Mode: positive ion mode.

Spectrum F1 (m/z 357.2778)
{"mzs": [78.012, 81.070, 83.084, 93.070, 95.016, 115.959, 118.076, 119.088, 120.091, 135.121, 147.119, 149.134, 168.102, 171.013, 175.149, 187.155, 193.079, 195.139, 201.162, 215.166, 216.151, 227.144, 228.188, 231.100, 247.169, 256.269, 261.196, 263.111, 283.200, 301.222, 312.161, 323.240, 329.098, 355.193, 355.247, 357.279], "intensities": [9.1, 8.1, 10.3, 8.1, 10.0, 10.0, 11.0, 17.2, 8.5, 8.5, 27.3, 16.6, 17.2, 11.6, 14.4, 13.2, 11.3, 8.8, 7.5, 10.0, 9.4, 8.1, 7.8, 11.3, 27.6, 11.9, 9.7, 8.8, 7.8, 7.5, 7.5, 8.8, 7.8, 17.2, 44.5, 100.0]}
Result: The ion is C24H37O2+. This scan alone may not settle the call. Much of the strong signal is not assigned to this ion. Retention 5.0 min.

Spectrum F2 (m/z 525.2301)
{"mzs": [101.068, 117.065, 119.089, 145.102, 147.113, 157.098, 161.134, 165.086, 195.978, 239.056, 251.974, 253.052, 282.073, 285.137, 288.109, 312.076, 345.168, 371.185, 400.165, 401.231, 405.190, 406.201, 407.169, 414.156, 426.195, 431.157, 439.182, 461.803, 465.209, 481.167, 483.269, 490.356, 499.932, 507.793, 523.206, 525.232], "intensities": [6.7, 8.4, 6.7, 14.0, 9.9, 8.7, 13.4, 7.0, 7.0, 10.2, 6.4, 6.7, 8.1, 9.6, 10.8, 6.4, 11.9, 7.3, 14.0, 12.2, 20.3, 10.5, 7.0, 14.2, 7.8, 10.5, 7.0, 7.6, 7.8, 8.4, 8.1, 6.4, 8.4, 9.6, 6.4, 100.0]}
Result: Tentative composition C24H38NaO11+. This scan alone may not settle the call. Retention 5.0 min.

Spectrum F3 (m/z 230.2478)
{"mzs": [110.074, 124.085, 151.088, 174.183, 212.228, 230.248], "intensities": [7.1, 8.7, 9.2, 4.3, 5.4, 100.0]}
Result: Tentative composition C14H32NO+. Retention 5.0 min.

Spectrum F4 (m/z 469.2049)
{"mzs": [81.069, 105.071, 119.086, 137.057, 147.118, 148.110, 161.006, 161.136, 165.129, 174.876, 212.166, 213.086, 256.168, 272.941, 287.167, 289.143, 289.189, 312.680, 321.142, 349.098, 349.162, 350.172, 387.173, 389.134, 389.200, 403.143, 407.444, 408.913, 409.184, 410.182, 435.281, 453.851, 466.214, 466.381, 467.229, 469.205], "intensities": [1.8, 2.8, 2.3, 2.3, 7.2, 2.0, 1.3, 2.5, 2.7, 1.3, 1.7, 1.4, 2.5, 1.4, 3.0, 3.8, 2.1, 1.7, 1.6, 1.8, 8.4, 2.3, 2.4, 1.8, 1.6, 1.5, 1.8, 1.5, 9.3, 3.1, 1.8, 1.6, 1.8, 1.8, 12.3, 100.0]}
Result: Tentative composition C21H34NaO10+. This scan alone may not settle the call. Retention 5.0 min.

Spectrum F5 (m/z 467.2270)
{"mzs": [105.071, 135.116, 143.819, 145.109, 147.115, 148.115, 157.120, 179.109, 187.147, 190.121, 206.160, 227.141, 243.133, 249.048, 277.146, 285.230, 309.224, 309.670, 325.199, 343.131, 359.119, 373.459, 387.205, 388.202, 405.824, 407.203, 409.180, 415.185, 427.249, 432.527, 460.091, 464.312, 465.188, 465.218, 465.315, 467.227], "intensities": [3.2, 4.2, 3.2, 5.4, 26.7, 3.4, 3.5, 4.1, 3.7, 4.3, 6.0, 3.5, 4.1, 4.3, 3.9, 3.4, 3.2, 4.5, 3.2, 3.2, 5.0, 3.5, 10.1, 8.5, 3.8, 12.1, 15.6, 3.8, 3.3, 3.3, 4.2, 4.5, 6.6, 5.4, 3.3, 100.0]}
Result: Tentative composition C22H36NaO9+. This scan alone may not settle the call. Retention 5.0 min.

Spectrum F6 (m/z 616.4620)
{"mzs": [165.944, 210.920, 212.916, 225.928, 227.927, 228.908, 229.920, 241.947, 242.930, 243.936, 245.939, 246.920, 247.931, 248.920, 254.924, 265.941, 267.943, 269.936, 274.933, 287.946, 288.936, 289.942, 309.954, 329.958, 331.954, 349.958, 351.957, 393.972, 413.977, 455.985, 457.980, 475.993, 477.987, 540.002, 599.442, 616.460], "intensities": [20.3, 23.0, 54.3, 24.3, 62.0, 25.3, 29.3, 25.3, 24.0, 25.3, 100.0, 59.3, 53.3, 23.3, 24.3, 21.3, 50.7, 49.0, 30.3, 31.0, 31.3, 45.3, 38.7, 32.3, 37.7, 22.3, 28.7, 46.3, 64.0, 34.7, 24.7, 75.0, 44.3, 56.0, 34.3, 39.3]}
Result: Tentative composition C30H66NO11+. This scan alone may not settle the call. Much of the strong signal is not assigned to this ion. Retention 5.1 min.

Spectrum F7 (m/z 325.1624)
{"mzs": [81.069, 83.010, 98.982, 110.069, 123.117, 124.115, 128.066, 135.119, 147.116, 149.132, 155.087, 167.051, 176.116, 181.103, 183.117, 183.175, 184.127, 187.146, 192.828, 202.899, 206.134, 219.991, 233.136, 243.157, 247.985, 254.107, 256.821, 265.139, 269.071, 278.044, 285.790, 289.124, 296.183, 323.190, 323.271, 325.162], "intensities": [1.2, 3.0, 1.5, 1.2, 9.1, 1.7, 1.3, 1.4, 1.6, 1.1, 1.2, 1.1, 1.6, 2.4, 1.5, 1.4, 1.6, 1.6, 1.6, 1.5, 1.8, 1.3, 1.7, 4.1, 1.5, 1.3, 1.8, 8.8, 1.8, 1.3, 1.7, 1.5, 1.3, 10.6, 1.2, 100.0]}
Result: Tentative composition C15H26NaO6+. Retention 5.1 min.

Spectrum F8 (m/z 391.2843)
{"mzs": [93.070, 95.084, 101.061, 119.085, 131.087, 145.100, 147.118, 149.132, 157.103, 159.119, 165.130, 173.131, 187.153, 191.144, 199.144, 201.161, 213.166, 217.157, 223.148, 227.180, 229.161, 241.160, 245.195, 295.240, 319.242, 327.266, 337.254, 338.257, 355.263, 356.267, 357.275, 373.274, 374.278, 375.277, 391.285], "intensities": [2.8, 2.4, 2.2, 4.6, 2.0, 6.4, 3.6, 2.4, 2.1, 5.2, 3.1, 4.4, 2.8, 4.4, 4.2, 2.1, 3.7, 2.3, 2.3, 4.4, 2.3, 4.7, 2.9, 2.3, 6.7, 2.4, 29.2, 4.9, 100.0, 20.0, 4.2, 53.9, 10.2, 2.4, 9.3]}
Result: [M+H]+ of C24H38O4; best candidate, uncertain: 12-Ketolithocholic acid, CC(CCC(=O)O)C1CCC2C3CCC4CC(O)CCC4(C)C3CC(=O)C12C. Likely class: Steroids and steroid derivatives. Retention 5.1 min.
Candidates for C24H38O4 [M+H]+, with the chance of each: 12-Ketolithocholic acid, CC(CCC(=O)O)C1CCC2C3CCC4CC(O)CCC4(C)C3CC(=O)C12C (57%) | CC(CCC(=O)O)C1CCC2C3CCC4CCCCC4(C)C3C(=O)C(O)C12C (7%) | 3beta-Hydroxy-11-oxo-5beta-cholan-24-oic Acid, CC(CCC(=O)O)C1CCC2C3CCC4CC(O)CCC4(C)C3C(=O)CC12C (4%) | 3a,7k-chenodeoxy-cholic-acid, CC(CCC(=O)O)C1CCC2C3C(=O)CC4CC(O)CCC4(C)C3CCC12C (4%) | 7beta-Hydroxy-12-oxo-5beta-cholan-24-oic Acid, CC(CCC(=O)O)C1CCC2C3C(O)CC4CCCCC4(C)C3CC(=O)C12C (4%) | none of these (24%)

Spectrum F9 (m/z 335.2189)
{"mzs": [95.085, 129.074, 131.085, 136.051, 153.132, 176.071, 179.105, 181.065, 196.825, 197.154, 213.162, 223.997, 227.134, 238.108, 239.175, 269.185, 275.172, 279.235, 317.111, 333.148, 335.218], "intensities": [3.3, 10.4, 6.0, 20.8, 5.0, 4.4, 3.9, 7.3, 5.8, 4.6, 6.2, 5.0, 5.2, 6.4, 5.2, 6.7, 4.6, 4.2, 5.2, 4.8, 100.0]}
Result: Tentative composition C18H32NaO4+. This scan alone may not settle the call. Retention 5.1 min.

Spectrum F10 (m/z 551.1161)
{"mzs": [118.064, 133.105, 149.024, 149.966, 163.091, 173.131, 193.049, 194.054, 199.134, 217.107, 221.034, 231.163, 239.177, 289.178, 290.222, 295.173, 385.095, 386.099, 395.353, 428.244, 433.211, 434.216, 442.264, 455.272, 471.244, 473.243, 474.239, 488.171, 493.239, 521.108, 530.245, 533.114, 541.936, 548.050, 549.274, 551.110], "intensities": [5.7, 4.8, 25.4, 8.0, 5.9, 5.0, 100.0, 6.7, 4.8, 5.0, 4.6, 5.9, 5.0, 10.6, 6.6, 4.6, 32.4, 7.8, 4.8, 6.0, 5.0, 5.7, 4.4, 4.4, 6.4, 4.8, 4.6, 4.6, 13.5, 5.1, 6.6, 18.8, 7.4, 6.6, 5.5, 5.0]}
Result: Tentative composition C28H23O12+. This scan alone may not settle the call. Retention 5.2 min.
Candidates for C28H22O12 [M+H]+, with the chance of each: O=C(O)c1ccc(C(=O)OCCOC(=O)c2ccc(C(=O)OCCOC(=O)c3ccc(C(=O)O)cc3)cc2)cc1 (19%) | none of these (81%)

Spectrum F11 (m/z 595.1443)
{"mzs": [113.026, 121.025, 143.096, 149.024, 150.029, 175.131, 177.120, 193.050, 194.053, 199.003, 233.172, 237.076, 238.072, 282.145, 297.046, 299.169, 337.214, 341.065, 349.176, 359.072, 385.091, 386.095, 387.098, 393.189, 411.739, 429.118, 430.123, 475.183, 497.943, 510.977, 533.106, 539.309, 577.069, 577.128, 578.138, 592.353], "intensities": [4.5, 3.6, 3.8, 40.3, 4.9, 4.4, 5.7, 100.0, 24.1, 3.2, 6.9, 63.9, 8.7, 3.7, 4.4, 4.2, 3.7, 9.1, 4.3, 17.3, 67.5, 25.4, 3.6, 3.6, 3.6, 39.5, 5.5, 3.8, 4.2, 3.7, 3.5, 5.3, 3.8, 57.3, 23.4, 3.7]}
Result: [M+H]+ of C30H26O13; best candidate, uncertain: O=C(O)c1ccc(C(=O)OCCOC(=O)c2ccc(C(=O)OCCOC(=O)c3ccc(C(=O)OCCO)cc3)cc2)cc1. Retention 5.2 min.
Candidates for C30H26O13 [M+H]+, with the chance of each: O=C(O)c1ccc(C(=O)OCCOC(=O)c2ccc(C(=O)OCCOC(=O)c3ccc(C(=O)OCCO)cc3)cc2)cc1 (59%) | none of these (41%)

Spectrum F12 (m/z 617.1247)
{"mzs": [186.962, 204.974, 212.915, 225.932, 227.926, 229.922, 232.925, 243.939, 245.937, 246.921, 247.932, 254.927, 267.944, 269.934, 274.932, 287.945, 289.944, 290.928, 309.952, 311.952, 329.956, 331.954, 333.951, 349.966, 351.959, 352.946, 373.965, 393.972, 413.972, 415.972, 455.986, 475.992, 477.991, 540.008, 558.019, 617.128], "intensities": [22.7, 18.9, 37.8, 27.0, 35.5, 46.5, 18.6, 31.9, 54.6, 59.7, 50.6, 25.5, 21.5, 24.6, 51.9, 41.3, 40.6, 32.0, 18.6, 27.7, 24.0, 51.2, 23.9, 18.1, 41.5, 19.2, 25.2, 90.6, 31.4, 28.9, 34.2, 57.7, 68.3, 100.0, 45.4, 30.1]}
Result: Reads as inorganic or metal-containing ion. This scan alone may not settle the call. Retention 5.2 min.

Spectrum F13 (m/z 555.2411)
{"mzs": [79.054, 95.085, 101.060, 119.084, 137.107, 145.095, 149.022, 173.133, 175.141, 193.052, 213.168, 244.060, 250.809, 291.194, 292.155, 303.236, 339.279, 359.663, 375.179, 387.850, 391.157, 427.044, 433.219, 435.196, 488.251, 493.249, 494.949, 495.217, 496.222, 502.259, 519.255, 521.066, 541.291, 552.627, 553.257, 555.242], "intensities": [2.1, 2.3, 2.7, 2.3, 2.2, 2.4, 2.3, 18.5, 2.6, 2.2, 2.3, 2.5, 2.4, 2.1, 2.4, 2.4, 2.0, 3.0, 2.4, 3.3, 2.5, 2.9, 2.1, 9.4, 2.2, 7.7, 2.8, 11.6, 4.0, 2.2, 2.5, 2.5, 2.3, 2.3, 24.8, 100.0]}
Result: Tentative composition C25H40NaO12+. Retention 5.2 min.

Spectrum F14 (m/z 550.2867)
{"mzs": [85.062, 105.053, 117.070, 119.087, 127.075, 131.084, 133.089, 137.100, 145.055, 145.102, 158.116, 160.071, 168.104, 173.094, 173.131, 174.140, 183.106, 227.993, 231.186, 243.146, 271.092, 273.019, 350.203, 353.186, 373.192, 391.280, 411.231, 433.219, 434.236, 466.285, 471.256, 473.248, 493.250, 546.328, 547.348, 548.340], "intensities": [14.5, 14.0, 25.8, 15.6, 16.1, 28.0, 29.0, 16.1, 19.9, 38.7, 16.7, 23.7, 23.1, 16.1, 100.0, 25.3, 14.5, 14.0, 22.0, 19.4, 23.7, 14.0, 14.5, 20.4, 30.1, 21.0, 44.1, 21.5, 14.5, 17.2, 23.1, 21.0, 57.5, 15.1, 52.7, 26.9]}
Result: Tentative composition C25H44NO12+. This scan alone may not settle the call. Retention 5.2 min.

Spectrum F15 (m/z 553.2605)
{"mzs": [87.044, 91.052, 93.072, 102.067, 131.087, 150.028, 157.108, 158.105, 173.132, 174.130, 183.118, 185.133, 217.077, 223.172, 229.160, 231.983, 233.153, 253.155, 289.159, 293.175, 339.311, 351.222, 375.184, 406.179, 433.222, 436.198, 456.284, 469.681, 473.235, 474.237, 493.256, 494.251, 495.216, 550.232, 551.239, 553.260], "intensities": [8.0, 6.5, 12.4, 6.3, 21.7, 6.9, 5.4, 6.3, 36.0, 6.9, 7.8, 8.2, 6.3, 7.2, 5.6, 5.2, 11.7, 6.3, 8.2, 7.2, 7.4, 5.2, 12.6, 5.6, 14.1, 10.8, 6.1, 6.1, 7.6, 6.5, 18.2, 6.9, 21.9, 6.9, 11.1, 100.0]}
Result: Tentative composition C26H42NaO11+. This scan alone may not settle the call. Retention 5.2 min.

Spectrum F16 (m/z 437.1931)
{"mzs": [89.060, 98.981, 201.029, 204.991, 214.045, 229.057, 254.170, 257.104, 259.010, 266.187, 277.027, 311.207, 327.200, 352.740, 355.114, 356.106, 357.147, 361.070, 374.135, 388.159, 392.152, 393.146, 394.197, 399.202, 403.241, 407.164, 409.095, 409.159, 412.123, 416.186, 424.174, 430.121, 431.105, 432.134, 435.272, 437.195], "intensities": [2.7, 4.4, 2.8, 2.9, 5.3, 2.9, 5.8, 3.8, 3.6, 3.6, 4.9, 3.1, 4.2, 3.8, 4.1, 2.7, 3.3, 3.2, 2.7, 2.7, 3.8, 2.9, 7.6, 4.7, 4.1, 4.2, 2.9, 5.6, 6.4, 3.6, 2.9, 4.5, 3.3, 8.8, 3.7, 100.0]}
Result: Tentative composition C24H30NaO6+. This scan alone may not settle the call. Retention 5.3 min.

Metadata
Source: Homo sapiens
Acquired on: maXis
Study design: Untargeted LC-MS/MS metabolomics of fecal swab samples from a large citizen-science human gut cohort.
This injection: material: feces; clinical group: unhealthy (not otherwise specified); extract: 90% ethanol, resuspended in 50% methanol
Title: AmericanGut3K dataset
Keywords: Fecal
